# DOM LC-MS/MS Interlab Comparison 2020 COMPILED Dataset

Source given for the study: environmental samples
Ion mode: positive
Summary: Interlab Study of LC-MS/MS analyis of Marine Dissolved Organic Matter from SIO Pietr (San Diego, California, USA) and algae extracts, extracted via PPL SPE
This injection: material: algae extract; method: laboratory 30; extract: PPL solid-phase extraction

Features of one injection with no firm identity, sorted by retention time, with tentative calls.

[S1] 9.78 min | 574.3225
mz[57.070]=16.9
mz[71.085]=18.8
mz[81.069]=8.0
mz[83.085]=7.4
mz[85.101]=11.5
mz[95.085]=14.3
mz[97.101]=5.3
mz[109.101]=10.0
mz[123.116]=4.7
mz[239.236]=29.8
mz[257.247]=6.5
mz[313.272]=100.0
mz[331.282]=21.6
A weak lead: SQMG 16:0, C25H48O11S, [M+NH4]+. Confidence 0.59.
Annotated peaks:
57.070: C4H9+
71.085: C5H11+
81.069: C6H9+
83.085: C6H11+
85.101: C6H13+
95.085: C7H11+
97.101: C7H13+
109.101: C8H13+
123.116: C9H15+
239.236: C16H31O+
313.272: C19H37O3+
331.282: C19H39O4+

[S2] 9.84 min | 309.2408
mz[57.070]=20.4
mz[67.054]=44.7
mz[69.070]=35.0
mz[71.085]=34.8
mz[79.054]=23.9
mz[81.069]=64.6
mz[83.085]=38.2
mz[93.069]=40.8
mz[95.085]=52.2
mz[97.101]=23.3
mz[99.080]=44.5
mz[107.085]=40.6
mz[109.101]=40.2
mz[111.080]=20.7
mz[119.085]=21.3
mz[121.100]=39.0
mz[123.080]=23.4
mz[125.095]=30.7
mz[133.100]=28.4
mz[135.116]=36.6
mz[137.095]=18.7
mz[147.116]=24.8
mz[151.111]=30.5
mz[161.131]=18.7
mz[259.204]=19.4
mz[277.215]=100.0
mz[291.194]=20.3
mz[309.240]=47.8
A weak lead: FA 18:3;O methyl ester, C19H32O3, [M+H]+. Confidence 0.63.
Annotated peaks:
57.070: C4H9+
67.054: C5H7+
69.070: C5H9+
71.085: C5H11+
79.054: C6H7+
81.069: C6H9+
83.085: C6H11+
93.069: C7H9+
95.085: C7H11+
97.101: C7H13+
99.080: C6H11O+
107.085: C8H11+
109.101: C8H13+
111.080: C7H11O+
119.085: C9H11+
121.100: C9H13+
123.080: C8H11O+
125.095: C8H13O+
133.100: C10H13+
135.116: C10H15+
137.095: C9H13O+
147.116: C11H15+
151.111: C10H15O+
161.131: C12H17+
259.204: C18H27O+
277.215: C18H29O2+
309.240: C19H33O3+ precursor

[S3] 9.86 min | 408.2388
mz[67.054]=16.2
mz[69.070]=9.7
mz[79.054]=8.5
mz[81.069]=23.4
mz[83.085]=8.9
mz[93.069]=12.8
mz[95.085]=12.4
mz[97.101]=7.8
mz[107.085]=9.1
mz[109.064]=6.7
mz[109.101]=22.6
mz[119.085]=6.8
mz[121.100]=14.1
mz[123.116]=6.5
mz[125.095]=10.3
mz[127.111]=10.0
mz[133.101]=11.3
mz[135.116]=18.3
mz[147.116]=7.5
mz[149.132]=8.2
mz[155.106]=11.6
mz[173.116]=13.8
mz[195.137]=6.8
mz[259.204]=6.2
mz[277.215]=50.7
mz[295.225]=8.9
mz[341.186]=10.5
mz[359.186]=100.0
C19H38NO6S+; most likely C19H34O6S as [M+NH4]+. No structure assigned. Confidence 0.77.
Annotated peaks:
67.054: C5H7+
69.070: C5H9+
79.054: C6H7+
81.069: C6H9+
83.085: C6H11+
93.069: C7H9+
95.085: C7H11+
97.101: C7H13+
107.085: C8H11+
109.064: C7H9O+
109.101: C8H13+
119.085: C9H11+
121.100: C9H13+
123.116: C9H15+
125.095: C8H13O+
127.111: C8H15O+
133.101: C10H13+
135.116: C10H15+
147.116: C11H15+
149.132: C11H17+
155.106: C9H15O2+
173.116: C9H17O3+
195.137: C12H19O2+
259.204: C18H27O+
277.215: C18H29O2+
295.225: C18H31O3+
359.186: C18H31O5S+

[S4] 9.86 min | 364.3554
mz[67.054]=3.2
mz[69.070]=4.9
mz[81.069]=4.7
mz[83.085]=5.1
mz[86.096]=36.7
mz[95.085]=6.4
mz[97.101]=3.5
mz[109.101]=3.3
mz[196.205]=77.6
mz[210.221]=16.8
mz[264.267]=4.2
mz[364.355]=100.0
Tentative composition C24H46NO+. Confidence 0.84.
Annotated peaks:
67.054: C5H7+
69.070: C5H9+
81.069: C6H9+
83.085: C6H11+
86.096: C5H12N+
95.085: C7H11+
97.101: C7H13+
109.101: C8H13+
196.205: C13H26N+
210.221: C14H28N+
264.267: C18H34N+
364.355: C24H46NO+ precursor

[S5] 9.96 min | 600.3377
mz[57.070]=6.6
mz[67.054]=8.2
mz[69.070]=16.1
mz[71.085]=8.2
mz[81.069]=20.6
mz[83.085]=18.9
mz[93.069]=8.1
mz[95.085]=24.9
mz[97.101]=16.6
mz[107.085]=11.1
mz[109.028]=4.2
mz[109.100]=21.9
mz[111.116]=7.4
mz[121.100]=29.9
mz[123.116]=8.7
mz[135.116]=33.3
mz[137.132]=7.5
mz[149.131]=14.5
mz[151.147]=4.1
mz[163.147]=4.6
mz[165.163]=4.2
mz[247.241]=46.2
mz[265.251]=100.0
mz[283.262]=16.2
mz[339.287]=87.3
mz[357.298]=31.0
A weak lead: SQMG 18:1, C27H50O11S, [M+NH4]+. Confidence 0.57.
Annotated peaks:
57.070: C4H9+
67.054: C5H7+
69.070: C5H9+
71.085: C5H11+
81.069: C6H9+
83.085: C6H11+
93.069: C7H9+
95.085: C7H11+
97.101: C7H13+
107.085: C8H11+
109.028: C6H5O2+
109.100: C8H13+
111.116: C8H15+
121.100: C9H13+
123.116: C9H15+
135.116: C10H15+
137.132: C10H17+
149.131: C11H17+
151.147: C11H19+
163.147: C12H19+
165.163: C12H21+
247.241: C18H31+
265.251: C18H33O+
283.262: C18H35O2+
339.287: C21H39O3+
357.298: C21H41O4+

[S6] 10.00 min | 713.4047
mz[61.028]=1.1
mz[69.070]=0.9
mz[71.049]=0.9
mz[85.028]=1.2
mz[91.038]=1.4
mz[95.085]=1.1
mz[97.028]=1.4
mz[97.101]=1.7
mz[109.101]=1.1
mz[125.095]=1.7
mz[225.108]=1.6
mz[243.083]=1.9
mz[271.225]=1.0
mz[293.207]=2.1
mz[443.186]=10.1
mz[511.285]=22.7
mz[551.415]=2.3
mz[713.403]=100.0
C35H62NaO13+; most likely C35H62O13 as [M+Na]+. No structure assigned. Confidence 0.81.
Annotated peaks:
61.028: C2H5O2+
69.070: C5H9+
71.049: C4H7O+
85.028: C4H5O2+
91.038: C3H7O3+
95.085: C7H11+
97.028: C5H5O2+
97.101: C7H13+
109.101: C8H13+
125.095: C8H13O+
225.108: C10H18NaO4+
243.083: C9H16NaO6+
271.225: C16H31O3+
293.207: C16H30NaO3+
443.186: C19H32NaO10+
511.285: C25H44NaO9+
713.403: C35H62NaO13+ precursor

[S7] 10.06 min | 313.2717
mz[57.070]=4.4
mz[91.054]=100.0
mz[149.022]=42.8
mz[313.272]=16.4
A weak lead: MG 16:0, C19H38O4, [M+H-H2O]+. Confidence 0.68.
Annotated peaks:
57.070: C4H9+
91.054: C7H7+
313.272: C19H37O3+ precursor

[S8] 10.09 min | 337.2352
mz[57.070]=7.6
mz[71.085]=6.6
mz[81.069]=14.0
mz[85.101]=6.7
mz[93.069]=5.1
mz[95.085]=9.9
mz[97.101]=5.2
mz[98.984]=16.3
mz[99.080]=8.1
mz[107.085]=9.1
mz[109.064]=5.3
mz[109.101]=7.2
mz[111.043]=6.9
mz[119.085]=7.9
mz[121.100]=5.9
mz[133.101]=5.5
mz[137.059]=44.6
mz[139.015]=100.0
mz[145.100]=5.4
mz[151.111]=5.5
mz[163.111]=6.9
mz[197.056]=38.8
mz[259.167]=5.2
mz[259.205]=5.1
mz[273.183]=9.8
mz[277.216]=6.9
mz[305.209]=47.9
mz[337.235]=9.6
C20H33O4+; most likely C20H32O4 as [M+H]+. No structure assigned. Some main peaks are unassigned, so the spectrum may be mixed.

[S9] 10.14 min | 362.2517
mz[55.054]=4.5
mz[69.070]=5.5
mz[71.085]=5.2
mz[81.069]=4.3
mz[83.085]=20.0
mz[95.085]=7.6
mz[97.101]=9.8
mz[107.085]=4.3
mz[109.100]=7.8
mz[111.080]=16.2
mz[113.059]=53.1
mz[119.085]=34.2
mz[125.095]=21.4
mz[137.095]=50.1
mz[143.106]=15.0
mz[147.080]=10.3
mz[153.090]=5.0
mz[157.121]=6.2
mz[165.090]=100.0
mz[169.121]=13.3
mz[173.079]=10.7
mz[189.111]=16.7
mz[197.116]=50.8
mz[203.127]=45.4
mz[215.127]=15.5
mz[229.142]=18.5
C18H36NO6+; most likely C18H32O6 as [M+NH4]+. No structure assigned. Confidence 0.83.
Annotated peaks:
55.054: C4H7+
69.070: C5H9+
71.085: C5H11+
81.069: C6H9+
83.085: C6H11+
95.085: C7H11+
97.101: C7H13+
107.085: C8H11+
109.100: C8H13+
111.080: C7H11O+
113.059: C6H9O2+
119.085: C9H11+
125.095: C8H13O+
137.095: C9H13O+
143.106: C8H15O2+
147.080: C10H11O+
153.090: C9H13O2+
157.121: C9H17O2+
165.090: C10H13O2+
169.121: C10H17O2+
173.079: C8H13O4+
189.111: C9H17O4+
197.116: C11H17O3+
203.127: C10H19O4+
215.127: C11H19O4+
229.142: C12H21O4+

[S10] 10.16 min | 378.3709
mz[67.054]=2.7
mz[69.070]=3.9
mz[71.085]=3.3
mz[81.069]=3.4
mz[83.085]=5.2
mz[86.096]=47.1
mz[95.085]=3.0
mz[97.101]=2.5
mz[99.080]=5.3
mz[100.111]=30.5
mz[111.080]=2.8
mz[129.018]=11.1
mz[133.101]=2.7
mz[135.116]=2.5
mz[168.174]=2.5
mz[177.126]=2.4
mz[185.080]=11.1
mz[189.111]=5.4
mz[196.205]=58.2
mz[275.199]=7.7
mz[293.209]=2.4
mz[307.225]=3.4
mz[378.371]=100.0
C25H48NO+; most likely C25H47NO as [M+H]+. No structure assigned. Confidence 0.75.
Annotated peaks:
67.054: C5H7+
69.070: C5H9+
71.085: C5H11+
81.069: C6H9+
83.085: C6H11+
86.096: C5H12N+
95.085: C7H11+
97.101: C7H13+
99.080: C6H11O+
100.111: C6H14N+
111.080: C7H11O+
133.101: C10H13+
135.116: C10H15+
168.174: C11H22N+
177.126: C12H17O+
196.205: C13H26N+
378.371: C25H48NO+ precursor

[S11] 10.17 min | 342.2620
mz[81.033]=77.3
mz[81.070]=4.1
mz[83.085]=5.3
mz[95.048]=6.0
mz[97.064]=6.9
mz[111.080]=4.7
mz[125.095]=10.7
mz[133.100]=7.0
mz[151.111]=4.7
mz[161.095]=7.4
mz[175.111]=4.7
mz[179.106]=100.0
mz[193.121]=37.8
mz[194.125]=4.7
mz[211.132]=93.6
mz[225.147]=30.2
A weak lead: FA 18:3;O2 methyl ester, C19H32O4, [M+NH4]+. Confidence 0.68.
Annotated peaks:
81.033: C5H5O+
81.070: C6H9+
83.085: C6H11+
95.048: C6H7O+
97.064: C6H9O+
111.080: C7H11O+
125.095: C8H13O+
133.100: C10H13+
151.111: C10H15O+
161.095: C11H13O+
175.111: C12H15O+
179.106: C11H15O2+
211.132: C12H19O3+
225.147: C13H21O3+

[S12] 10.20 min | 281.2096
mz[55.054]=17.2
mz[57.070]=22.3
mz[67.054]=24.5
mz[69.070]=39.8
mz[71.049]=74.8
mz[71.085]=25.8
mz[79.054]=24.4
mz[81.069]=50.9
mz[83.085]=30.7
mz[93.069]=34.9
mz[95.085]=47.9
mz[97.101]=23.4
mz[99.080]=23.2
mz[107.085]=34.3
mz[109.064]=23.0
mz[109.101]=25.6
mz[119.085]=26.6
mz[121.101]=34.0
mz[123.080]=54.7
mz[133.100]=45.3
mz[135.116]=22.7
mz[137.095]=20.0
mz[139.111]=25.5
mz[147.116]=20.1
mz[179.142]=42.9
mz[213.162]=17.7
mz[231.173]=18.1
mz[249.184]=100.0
Ion formula C17H29O3+; adduct and structure open. Confidence 1.00.
Annotated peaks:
55.054: C4H7+
57.070: C4H9+
67.054: C5H7+
69.070: C5H9+
71.049: C4H7O+
71.085: C5H11+
79.054: C6H7+
81.069: C6H9+
83.085: C6H11+
93.069: C7H9+
95.085: C7H11+
97.101: C7H13+
99.080: C6H11O+
107.085: C8H11+
109.064: C7H9O+
109.101: C8H13+
119.085: C9H11+
121.101: C9H13+
123.080: C8H11O+
133.100: C10H13+
135.116: C10H15+
137.095: C9H13O+
139.111: C9H15O+
147.116: C11H15+
179.142: C12H19O+
213.162: C16H21+
231.173: C16H23O+
249.184: C16H25O2+

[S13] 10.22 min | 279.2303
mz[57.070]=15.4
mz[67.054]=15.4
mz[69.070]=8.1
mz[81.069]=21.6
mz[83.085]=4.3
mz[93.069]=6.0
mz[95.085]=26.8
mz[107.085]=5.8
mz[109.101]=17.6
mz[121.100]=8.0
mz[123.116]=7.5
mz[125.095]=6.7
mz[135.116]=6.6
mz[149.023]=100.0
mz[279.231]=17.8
Ion formula C18H31O2+; adduct and structure open. Possibly formed in the source.

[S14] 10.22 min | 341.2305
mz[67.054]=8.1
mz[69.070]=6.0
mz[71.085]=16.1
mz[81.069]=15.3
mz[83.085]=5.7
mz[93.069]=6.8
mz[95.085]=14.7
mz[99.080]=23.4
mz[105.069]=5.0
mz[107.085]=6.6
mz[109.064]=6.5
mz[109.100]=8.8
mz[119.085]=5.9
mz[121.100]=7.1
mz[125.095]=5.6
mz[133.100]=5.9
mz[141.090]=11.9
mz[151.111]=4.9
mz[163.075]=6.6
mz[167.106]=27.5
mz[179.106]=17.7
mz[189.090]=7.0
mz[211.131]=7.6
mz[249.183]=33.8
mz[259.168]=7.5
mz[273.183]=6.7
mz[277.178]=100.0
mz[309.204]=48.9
C19H33O5+; most likely C19H32O5 as [M+H]+. No structure assigned. Confidence 0.88.
Annotated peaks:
67.054: C5H7+
69.070: C5H9+
71.085: C5H11+
81.069: C6H9+
83.085: C6H11+
93.069: C7H9+
95.085: C7H11+
99.080: C6H11O+
105.069: C8H9+
107.085: C8H11+
109.064: C7H9O+
109.100: C8H13+
119.085: C9H11+
121.100: C9H13+
125.095: C8H13O+
133.100: C10H13+
141.090: C8H13O2+
151.111: C10H15O+
163.075: C10H11O2+
167.106: C10H15O2+
179.106: C11H15O2+
211.131: C12H19O3+
249.183: C16H25O2+
259.168: C17H23O2+
273.183: C18H25O2+
277.178: C17H25O3+
309.204: C18H29O4+

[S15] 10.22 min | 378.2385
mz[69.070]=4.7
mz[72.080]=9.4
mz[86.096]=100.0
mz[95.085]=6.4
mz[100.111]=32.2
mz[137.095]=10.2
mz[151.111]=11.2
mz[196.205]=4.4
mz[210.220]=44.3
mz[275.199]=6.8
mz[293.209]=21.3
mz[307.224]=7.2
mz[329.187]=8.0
Candidate ion formulas, none certain: C18H37NO5P+ (88% of fragment height). Low-mass fragments fit 151.111 C10H15O+, 137.095 C9H13O+, 100.111 C6H14N+, 95.085 C7H11+, 86.096 C5H12N+, 72.080 C4H10N+.

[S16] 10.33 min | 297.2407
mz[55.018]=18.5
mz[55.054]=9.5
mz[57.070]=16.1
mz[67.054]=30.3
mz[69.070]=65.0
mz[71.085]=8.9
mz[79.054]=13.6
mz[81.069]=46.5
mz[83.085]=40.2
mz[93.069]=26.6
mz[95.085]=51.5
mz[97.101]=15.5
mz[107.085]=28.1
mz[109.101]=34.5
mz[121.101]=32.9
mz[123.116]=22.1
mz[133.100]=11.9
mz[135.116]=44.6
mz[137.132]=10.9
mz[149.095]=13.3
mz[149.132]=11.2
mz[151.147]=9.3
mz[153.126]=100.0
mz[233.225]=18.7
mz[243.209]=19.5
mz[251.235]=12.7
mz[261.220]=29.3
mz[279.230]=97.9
Likely the lipid FA 18:2;O (C18H32O3, [M+H]+). Confidence 0.89.
Annotated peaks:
55.018: C3H3O+
55.054: C4H7+
57.070: C4H9+
67.054: C5H7+
69.070: C5H9+
71.085: C5H11+
79.054: C6H7+
81.069: C6H9+
83.085: C6H11+
93.069: C7H9+
95.085: C7H11+
97.101: C7H13+
107.085: C8H11+
109.101: C8H13+
121.101: C9H13+
123.116: C9H15+
133.100: C10H13+
135.116: C10H15+
137.132: C10H17+
149.095: C10H13O+
149.132: C11H17+
151.147: C11H19+
153.126: C10H17O+
233.225: C17H29+
243.209: C18H27+
251.235: C17H31O+
261.220: C18H29O+
279.230: C18H31O2+

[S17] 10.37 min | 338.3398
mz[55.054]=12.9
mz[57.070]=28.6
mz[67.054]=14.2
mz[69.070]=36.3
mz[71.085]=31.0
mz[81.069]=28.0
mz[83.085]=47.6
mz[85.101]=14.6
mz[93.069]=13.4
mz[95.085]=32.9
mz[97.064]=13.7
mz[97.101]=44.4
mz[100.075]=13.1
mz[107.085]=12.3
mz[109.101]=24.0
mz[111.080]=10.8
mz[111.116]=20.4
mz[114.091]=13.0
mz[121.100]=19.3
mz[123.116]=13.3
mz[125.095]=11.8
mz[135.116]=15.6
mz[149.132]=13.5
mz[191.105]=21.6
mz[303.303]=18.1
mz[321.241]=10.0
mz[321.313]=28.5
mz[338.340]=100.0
C22H44NO+; most likely C22H43NO as [M+H]+. No structure assigned. Likely class: Fatty Acyls. Confidence 0.93.
Annotated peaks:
55.054: C4H7+
57.070: C4H9+
67.054: C5H7+
69.070: C5H9+
71.085: C5H11+
81.069: C6H9+
83.085: C6H11+
85.101: C6H13+
93.069: C7H9+
95.085: C7H11+
97.064: C6H9O+
97.101: C7H13+
100.075: C5H10NO+
107.085: C8H11+
109.101: C8H13+
111.080: C7H11O+
111.116: C8H15+
114.091: C6H12NO+
121.100: C9H13+
123.116: C9H15+
125.095: C8H13O+
135.116: C10H15+
149.132: C11H17+
303.303: C22H39+
321.313: C22H41O+
338.340: C22H44NO+ precursor

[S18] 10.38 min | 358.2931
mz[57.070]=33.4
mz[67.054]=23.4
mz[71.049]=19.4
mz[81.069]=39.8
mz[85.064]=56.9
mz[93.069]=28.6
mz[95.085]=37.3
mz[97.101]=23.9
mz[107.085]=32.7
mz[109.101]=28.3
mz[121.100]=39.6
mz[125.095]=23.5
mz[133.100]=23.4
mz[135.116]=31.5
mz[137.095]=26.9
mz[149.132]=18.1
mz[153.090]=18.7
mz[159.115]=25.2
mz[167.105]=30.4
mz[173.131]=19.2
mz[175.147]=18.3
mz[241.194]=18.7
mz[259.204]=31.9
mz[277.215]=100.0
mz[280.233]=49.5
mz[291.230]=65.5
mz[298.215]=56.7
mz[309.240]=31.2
Tentative composition C20H40NO4+. Confidence 0.65.
Annotated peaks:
57.070: C4H9+
67.054: C5H7+
71.049: C4H7O+
81.069: C6H9+
85.064: C5H9O+
93.069: C7H9+
95.085: C7H11+
97.101: C7H13+
107.085: C8H11+
109.101: C8H13+
121.100: C9H13+
125.095: C8H13O+
133.100: C10H13+
135.116: C10H15+
137.095: C9H13O+
149.132: C11H17+
153.090: C9H13O2+
159.115: C12H15+
167.105: C10H15O2+
173.131: C13H17+
175.147: C13H19+
241.194: C18H25+
259.204: C18H27O+
277.215: C18H29O2+
291.230: C19H31O2+
309.240: C19H33O3+

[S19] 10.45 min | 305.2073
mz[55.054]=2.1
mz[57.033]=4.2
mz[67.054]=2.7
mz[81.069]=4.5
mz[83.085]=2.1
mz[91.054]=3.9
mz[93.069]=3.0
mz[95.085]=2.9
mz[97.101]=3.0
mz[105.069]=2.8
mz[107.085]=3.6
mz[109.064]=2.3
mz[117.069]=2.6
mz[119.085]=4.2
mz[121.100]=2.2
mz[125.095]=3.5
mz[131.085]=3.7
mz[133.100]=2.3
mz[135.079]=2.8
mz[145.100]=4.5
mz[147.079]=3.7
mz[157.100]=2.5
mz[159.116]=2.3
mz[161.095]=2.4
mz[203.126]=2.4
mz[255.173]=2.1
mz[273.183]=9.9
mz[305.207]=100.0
Ion formula C17H30NaO3+; adduct and structure open. Another ion of the same compound would help confirm this. Confidence 0.97.
Annotated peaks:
55.054: C4H7+
57.033: C3H5O+
67.054: C5H7+
81.069: C6H9+
83.085: C6H11+
91.054: C7H7+
93.069: C7H9+
95.085: C7H11+
97.101: C7H13+
105.069: C8H9+
107.085: C8H11+
109.064: C7H9O+
117.069: C9H9+
119.085: C9H11+
121.100: C9H13+
125.095: C8H13O+
131.085: C10H11+
133.100: C10H13+
135.079: C9H11O+
145.100: C11H13+
147.079: C10H11O+
157.100: C12H13+
159.116: C12H15+
161.095: C11H13O+
305.207: C17H30NaO3+ precursor
